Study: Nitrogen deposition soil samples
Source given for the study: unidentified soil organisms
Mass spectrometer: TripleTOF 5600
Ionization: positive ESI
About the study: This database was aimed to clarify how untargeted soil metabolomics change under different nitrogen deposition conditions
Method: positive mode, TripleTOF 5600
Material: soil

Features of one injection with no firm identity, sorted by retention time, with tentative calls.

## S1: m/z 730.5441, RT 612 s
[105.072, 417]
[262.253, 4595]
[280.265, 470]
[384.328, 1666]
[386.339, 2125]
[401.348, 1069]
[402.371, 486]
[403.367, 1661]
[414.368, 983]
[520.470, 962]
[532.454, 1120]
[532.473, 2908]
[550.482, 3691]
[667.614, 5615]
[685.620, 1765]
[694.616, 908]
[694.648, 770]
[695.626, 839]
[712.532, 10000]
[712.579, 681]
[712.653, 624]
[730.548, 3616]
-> Tentative composition C40H76NO10+.

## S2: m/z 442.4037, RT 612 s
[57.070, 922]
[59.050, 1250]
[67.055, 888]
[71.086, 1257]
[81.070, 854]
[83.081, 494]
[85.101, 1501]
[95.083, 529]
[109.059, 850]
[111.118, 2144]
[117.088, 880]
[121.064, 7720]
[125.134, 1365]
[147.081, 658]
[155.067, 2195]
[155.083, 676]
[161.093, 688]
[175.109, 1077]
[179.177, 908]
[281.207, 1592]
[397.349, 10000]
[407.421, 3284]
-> Tentative composition C30H52NO+. A better scan would help confirm this.
Peaks: 57.070 C4H9+; 59.050 C3H7O+; 67.055 C5H7+; 71.086 C5H11+; 81.070 C6H9+; 85.101 C6H13+; 111.118 C8H15+; 121.064 C8H9O+; 125.134 C9H17+; 147.081 C10H11O+; 397.349 C28H45O+

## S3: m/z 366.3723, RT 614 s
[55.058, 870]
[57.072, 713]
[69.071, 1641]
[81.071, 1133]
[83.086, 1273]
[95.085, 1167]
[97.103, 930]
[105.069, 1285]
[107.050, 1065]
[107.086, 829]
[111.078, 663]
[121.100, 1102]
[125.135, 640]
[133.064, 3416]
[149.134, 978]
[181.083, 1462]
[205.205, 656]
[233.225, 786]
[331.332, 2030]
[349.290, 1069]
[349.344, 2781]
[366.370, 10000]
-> By mass alone: 149.134 C11H17+, 107.086 C8H11+, 95.085 C7H11+, 83.086 C6H11+, 81.071 C6H9+, 69.071 C5H9+.

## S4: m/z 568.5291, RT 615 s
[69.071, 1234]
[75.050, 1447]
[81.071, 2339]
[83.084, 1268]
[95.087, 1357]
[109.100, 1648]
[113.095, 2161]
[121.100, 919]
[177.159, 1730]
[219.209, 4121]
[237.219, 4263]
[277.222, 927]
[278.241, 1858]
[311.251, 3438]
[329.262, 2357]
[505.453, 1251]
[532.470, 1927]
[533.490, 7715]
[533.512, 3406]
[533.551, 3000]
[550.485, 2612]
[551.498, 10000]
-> C35H70NO4+; most likely C35H66O4 as [M+NH4]+. No structure assigned.

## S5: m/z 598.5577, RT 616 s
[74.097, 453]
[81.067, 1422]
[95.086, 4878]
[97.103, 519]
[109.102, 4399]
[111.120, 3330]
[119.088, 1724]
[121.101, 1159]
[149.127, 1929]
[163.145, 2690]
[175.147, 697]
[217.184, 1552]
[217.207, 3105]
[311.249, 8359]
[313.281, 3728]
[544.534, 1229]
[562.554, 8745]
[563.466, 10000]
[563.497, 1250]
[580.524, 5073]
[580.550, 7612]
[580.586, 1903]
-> Precursor loses H2O to 580.550. By mass alone: 121.101 C9H13+, 109.102 C8H13+, 97.103 C7H13+, 95.086 C7H11+.

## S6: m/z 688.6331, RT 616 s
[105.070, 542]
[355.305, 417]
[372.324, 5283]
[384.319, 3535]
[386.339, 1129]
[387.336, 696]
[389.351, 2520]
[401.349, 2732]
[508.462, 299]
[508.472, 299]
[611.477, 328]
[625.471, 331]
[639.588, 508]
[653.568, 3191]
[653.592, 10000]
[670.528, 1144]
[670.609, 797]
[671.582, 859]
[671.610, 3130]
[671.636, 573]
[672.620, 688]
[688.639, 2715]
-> Precursor loses NH3 to 671.610. By mass alone: 105.070 C8H9+.

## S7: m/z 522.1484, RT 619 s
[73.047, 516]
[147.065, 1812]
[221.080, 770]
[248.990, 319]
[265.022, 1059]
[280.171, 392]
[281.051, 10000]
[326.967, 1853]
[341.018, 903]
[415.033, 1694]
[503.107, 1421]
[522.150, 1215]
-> Reads as siloxane background ion.

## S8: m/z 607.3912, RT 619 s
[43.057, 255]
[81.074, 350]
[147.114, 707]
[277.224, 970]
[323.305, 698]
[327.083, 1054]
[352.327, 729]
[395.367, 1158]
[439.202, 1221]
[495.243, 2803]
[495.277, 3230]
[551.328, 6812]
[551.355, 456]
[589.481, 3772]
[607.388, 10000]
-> Tentative composition C38H56O4P+. A better scan would help confirm this.

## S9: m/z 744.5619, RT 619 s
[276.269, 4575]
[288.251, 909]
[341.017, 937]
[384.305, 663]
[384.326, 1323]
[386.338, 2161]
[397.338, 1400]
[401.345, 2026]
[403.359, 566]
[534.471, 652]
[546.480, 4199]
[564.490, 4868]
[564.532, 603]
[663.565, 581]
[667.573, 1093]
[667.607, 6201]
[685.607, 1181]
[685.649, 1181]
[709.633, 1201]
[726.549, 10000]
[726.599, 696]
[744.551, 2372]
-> C41H78NO10+; most likely C41H77NO10 as [M+H]+. No structure assigned.
Peaks: 276.269 C19H34N+; 384.326 C26H42NO+; 397.338 C27H43NO+•; 401.345 C27H45O2+; 403.359 C27H47O2+; 534.471 C30H64NO6+; 546.480 C39H62O+•; 564.490 C39H64O2+•; 726.549 C41H76NO9+

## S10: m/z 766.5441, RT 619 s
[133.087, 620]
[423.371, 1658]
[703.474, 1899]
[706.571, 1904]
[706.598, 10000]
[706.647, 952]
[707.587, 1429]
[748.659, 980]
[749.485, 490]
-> Tentative composition C41H77NNaO10+. Another ion of the same compound would help confirm this.

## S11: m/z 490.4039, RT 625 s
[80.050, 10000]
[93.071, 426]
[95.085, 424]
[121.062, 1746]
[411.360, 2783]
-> Tentative composition C34H52NO+.
Peaks: 80.050 C5H6N+; 93.071 C7H9+; 95.085 C7H11+; 411.360 C29H47O+

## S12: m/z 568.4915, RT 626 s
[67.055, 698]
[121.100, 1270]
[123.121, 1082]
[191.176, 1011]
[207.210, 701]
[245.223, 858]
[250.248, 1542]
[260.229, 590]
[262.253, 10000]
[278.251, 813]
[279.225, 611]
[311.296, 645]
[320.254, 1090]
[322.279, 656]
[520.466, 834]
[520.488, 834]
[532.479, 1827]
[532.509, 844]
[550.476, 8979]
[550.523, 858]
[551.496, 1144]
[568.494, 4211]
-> Tentative composition C34H66NO5+. A better scan would help confirm this.

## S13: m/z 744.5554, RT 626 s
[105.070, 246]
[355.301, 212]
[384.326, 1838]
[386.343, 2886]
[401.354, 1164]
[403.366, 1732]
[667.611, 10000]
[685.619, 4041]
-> Tentative composition C41H78NO10+. A better scan would help confirm this. Some main peaks are unassigned, so the spectrum may be mixed.

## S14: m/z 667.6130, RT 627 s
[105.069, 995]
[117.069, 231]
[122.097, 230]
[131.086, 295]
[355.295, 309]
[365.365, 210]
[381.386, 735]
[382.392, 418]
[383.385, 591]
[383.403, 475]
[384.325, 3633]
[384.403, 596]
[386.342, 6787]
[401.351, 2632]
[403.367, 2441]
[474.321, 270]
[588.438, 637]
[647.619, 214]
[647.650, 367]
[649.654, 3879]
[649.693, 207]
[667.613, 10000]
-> Tentative composition C44H79N2O2+. A better scan would help confirm this.
Chance of each structure for C44H78N2O2 [M+H]+: CCCCCCCCC=CCCCCCCCC(=O)NCc1cccc(CNC(=O)CCCCCCCCCCCCCCCCC)c1 (in silico) (0.07); CCCCCCCCC=CCCCCCCCC(=O)NCc1ccc(CNC(=O)CCCCCCCCCCCCCCCCC)cc1 (in silico) (0.04); none of these (0.89)
Peaks: 105.069 C8H9+; 131.086 C10H11+; 381.386 C24H49N2O+; 383.403 C24H51N2O+; 384.325 C26H42NO+; 386.342 C26H44NO+; 401.351 C26H45N2O+; 403.367 C26H47N2O+; 667.613 C44H79N2O2+ precursor

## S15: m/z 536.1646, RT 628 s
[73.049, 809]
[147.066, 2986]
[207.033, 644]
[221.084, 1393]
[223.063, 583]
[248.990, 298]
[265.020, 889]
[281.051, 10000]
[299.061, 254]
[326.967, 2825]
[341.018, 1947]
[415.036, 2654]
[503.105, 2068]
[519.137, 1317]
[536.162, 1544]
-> Reads as siloxane background ion.

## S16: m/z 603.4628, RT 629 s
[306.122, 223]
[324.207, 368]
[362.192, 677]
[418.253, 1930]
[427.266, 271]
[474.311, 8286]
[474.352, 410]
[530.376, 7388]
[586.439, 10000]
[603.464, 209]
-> Tentative composition C36H64N2O3P+. Another ion of the same compound would help confirm this.
Peaks: 418.253 C24H37NO3P+; 474.311 C28H45NO3P+; 530.376 C32H53NO3P+; 586.439 C36H61NO3P+; 603.464 C36H64N2O3P+ precursor

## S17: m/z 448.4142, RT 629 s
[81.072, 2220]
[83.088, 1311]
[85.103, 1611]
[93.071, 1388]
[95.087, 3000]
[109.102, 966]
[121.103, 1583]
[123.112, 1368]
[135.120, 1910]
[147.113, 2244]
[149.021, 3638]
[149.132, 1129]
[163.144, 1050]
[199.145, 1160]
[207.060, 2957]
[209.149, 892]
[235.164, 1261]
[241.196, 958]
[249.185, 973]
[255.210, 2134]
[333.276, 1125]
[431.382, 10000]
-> Tentative composition C29H54NO2+.

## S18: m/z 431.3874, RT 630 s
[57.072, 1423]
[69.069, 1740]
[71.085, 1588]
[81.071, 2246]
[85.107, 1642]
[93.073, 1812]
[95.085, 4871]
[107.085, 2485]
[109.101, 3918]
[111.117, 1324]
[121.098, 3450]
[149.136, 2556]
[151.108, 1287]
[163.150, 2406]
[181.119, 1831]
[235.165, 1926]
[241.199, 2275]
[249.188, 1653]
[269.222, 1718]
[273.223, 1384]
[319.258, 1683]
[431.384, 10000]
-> By mass alone: 111.117 C8H15+, 109.101 C8H13+, 81.071 C6H9+, 71.085 C5H11+, 69.069 C5H9+.

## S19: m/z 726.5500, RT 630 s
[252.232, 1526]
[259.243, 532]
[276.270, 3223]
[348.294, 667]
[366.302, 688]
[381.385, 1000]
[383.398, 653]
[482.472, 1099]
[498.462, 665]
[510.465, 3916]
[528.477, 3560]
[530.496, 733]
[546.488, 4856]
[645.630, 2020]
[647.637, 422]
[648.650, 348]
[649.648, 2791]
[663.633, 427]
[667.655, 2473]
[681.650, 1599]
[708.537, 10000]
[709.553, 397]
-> Ion formula C41H76NO9+; adduct and structure open.

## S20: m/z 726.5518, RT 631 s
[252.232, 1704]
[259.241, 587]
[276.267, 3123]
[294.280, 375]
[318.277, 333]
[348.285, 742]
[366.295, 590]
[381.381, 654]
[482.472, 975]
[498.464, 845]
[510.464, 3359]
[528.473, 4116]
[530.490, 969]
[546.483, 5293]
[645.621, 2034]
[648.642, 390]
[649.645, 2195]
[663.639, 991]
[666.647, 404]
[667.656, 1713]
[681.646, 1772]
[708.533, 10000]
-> Ion formula C41H76NO9+; adduct and structure open.

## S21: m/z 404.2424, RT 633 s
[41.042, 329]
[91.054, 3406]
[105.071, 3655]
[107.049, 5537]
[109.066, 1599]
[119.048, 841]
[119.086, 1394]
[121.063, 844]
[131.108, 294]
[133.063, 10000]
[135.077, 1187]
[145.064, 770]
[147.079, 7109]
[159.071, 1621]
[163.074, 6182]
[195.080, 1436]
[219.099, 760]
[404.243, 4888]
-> By mass alone: 119.086 C9H11+, 105.071 C8H9+, 91.054 C7H7+. Possible markers: 91.054 (benzyl or tropylium).

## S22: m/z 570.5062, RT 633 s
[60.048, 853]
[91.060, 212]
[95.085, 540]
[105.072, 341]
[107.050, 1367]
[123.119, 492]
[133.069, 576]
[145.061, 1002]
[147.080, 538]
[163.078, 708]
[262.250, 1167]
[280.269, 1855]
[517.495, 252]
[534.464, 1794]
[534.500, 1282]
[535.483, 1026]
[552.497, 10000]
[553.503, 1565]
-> Tentative composition C34H68NO5+.
Peaks: 95.085 C7H11+; 107.050 C7H7O+; 147.080 C10H11O+; 534.464 C34H62O4+•; 552.497 C34H66NO4+
